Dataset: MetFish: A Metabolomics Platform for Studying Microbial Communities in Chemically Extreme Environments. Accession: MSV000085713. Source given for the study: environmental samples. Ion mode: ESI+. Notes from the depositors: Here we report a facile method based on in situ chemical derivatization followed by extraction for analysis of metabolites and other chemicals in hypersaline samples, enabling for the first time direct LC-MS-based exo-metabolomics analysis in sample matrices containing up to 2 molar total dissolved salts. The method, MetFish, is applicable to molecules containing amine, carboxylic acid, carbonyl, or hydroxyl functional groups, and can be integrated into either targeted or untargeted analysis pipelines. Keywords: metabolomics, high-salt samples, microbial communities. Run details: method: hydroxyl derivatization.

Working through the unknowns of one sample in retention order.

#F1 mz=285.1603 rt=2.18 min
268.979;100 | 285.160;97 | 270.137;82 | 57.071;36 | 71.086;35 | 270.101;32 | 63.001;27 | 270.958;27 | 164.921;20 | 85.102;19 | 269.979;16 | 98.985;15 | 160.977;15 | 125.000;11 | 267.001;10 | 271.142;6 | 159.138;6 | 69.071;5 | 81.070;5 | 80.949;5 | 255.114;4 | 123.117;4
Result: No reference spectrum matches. No confident formula. Low-mass fragments fit 85.102 C6H13+, 71.086 C5H11+, 69.071 C5H9+, 57.071 C4H9+.

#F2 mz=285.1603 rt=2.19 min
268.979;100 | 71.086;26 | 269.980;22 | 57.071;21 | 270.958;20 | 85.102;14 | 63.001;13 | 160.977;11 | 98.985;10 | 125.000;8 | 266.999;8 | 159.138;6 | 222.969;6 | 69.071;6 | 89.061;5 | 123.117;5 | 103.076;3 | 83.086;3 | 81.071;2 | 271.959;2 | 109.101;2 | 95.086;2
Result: Tentative composition C17H21N2O2+. A better scan would help confirm this.

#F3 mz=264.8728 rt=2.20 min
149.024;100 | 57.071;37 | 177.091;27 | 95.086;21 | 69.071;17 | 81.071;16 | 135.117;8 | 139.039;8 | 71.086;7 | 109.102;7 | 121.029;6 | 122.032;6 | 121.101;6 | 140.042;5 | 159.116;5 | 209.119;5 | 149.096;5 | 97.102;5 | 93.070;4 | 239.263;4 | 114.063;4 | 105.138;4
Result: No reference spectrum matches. No confident formula. Low-mass fragments fit 57.071 C4H9+.
